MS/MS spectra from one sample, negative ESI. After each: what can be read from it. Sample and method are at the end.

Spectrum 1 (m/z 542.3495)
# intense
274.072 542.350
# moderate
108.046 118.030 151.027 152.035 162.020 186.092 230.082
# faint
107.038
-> Ranked ion formulas (unconfirmed): C32H48NO6- (score 0.80, explains 89%). Top candidate: [M-H]- of C32H49NO6. Under C32H48NO6-: fragment formulas: 274.072 C14H12NO5-, 230.082 C13H12NO3-, 186.092 C12H12NO-, 152.035 C7H6NO3-, 118.030 C7H4NO-, 108.046 C6H6NO-. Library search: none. Collision energy 27.5.

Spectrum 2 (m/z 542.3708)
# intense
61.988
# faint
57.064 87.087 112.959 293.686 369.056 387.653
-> Ranked ion formulas (unconfirmed): C29H52NO8- (score 0.36, explains 56%). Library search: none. Collision energy 27.5.

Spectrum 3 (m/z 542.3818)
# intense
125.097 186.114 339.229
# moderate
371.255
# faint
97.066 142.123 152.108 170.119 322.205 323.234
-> By mass alone: 170.119 C9H16NO2-, 125.097 C8H13O-. Ranked ion formulas (unconfirmed): C28H52N3O7- (score 0.38, explains 95%). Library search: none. Collision energy 27.5.

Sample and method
Organism listed for the study: Coptis chinensis
Acquired on: Q Exactive
Dataset: Reference metabolome of Coptis chinensis, several tissues, redundant spectra removed
